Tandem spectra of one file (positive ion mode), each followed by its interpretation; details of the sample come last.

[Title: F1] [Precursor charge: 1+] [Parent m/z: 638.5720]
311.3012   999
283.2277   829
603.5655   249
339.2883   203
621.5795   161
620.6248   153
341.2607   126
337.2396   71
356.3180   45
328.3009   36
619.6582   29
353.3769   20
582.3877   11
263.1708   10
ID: Tentative composition C39H76NO5+. Some main peaks are unassigned, so the spectrum may be mixed. Eluted at 1410 s.

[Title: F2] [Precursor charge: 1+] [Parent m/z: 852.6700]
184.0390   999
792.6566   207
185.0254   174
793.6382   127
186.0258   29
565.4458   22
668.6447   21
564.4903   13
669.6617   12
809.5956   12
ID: A weak lead: PC O-42:5, C50H92NO7P, [M+H]+. The selected precursor is its M+2 isotope peak. Estimated probability 0.56. Eluted at 1373 s.

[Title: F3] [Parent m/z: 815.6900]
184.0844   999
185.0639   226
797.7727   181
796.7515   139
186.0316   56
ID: A weak lead: SM 42:2;O2, C47H93N2O6P, [M+H]+. The selected precursor is its M+2 isotope peak. Estimated probability 0.53. Eluted at 1386 s.

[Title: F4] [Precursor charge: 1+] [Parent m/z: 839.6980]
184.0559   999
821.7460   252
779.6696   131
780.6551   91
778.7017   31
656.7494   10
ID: Tentative composition C49H96N2O6P+. A better scan would help confirm this. Some main peaks are unassigned, so the spectrum may be mixed. Eluted at 1398 s.

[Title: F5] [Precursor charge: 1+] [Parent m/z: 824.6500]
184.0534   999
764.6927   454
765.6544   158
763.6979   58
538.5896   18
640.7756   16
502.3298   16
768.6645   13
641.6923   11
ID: Tentative composition C48H91NO7P+. A better scan would help confirm this. Eluted at 1375 s.

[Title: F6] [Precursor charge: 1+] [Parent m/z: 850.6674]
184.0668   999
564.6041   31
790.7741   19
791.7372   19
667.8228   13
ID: Tentative composition C50H93NO7P+. A better scan would help confirm this. Some main peaks are unassigned, so the spectrum may be mixed. Eluted at 1372 s.

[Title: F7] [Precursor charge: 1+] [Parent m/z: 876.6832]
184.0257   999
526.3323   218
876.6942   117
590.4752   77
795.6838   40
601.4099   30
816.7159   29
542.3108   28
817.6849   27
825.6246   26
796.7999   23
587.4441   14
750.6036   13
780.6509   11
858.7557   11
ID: Tentative composition C52H95NO7P+. A better scan would help confirm this. Eluted at 1423 s.

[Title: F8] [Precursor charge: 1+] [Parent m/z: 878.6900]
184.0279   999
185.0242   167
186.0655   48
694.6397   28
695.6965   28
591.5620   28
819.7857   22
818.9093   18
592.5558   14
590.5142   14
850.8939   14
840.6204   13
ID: Tentative composition C52H95NO7P+. The selected precursor is its M+2 isotope peak. Estimated probability 0.57. Eluted at 1383 s.

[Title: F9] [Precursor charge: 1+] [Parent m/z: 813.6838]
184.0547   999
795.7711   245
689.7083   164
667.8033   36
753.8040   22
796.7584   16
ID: Tentative composition C47H94N2O6P+. A better scan would help confirm this. Some main peaks are unassigned, so the spectrum may be mixed. Eluted at 1378 s.

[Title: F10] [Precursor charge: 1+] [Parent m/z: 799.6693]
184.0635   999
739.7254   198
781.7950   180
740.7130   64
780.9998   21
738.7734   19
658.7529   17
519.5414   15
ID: Probably SM 41:2;O2, C46H91N2O6P, as [M+H]+. Estimated probability 0.75. Eluted at 1382 s.
Fragment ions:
- m/z 184.0635 C11H8N2O+•

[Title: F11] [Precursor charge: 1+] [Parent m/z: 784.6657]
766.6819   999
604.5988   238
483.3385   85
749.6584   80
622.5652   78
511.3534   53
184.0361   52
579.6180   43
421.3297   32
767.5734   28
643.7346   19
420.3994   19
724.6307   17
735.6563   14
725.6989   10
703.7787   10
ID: Tentative composition C46H90NO8+. Some main peaks are unassigned, so the spectrum may be mixed. Eluted at 1415 s.

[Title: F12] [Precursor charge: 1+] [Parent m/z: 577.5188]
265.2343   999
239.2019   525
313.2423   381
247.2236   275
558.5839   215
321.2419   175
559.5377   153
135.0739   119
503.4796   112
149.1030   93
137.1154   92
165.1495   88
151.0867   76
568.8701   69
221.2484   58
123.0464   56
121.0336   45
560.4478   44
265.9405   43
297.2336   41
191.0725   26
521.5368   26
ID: The ion is C37H69O4+. A better scan would help confirm this. Eluted at 1401 s.

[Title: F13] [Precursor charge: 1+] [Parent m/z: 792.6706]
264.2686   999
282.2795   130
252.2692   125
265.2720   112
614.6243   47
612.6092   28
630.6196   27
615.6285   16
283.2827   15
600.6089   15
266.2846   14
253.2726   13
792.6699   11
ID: Probably HexCer 42:2;O2, C48H91NO8, as [M+H-H2O]+. Estimated probability 0.81. Eluted at 1406 s.
Fragment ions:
- m/z 252.2692 C17H34N+
- m/z 264.2686 C18H34N+
- m/z 282.2795 C18H36NO+
- m/z 614.6243 C42H80NO+ (loss of C6H10O6)
- m/z 792.6699 C48H90NO7+ (precursor)

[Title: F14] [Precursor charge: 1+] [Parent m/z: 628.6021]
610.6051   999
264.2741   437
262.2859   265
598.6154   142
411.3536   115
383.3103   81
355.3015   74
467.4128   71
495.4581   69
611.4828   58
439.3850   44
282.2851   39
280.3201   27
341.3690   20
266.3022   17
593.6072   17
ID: The ion is C42H78NO2+. A better scan would help confirm this. Some main peaks are unassigned, so the spectrum may be mixed. Eluted at 1421 s.

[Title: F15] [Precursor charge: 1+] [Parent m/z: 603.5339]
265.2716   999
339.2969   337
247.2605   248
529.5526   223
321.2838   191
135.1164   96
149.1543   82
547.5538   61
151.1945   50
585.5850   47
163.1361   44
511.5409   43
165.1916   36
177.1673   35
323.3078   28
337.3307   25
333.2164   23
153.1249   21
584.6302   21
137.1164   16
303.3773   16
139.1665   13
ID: Tentative composition C39H71O4+. Some main peaks are unassigned, so the spectrum may be mixed. Eluted at 1402 s.

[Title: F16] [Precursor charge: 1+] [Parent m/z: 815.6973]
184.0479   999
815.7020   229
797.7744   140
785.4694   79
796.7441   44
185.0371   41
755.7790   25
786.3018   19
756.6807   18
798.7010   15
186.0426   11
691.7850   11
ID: Tentative composition C47H96N2O6P+. Eluted at 1425 s.

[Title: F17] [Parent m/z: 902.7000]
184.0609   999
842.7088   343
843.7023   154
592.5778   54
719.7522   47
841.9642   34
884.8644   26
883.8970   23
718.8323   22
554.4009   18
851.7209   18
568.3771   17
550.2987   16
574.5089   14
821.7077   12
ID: Probably PC O-46:7, C54H96NO7P, as [M+H]+. A better scan would help confirm this. Estimated probability 0.71. Eluted at 1417 s.
Fragment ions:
- m/z 184.0609 C8H10NO4+
- m/z 843.7023 C53H96O5P+ (loss of CHNO2)

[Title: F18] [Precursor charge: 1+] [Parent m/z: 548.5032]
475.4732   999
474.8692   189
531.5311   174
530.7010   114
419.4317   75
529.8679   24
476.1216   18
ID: The ion is C35H66NO3+. Class: Fatty Acyls. A better scan would help confirm this. Estimated probability 0.97. Eluted at 1407 s.

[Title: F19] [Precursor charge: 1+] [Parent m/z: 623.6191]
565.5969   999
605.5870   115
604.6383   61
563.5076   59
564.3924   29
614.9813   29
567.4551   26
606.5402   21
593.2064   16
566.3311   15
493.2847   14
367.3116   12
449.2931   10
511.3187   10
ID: Likely inorganic or metal-containing ion. A better scan would help confirm this. Estimated probability 0.78. Eluted at 1370 s.

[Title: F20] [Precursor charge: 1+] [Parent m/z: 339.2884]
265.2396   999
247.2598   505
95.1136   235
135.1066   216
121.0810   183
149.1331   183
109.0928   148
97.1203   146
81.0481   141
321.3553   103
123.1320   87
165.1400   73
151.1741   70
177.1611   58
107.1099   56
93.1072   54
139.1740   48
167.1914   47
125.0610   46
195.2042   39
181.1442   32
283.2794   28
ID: The ion is C21H39O3+. A better scan would help confirm this. Some main peaks are unassigned, so the spectrum may be mixed. Eluted at 1403 s.

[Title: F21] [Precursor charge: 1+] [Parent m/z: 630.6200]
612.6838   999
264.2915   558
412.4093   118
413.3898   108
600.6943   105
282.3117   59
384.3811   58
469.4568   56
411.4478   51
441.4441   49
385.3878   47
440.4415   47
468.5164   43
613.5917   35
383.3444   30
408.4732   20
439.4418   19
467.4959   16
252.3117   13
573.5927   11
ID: The ion is C42H80NO2+. A better scan would help confirm this. Some main peaks are unassigned, so the spectrum may be mixed. Eluted at 1411 s.

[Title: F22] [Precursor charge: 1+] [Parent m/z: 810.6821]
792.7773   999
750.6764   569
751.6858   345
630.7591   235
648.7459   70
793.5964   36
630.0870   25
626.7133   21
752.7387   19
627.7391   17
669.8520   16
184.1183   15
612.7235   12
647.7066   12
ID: Tentative composition C48H92NO8+. A better scan would help confirm this. Some main peaks are unassigned, so the spectrum may be mixed. Eluted at 1413 s.

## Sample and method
Organism or sample type: Homo sapiens
Instrument: LTQ Velos ETD
Method: LC-MS/MS lipidomics, positive mode
Material: blood plasma
Data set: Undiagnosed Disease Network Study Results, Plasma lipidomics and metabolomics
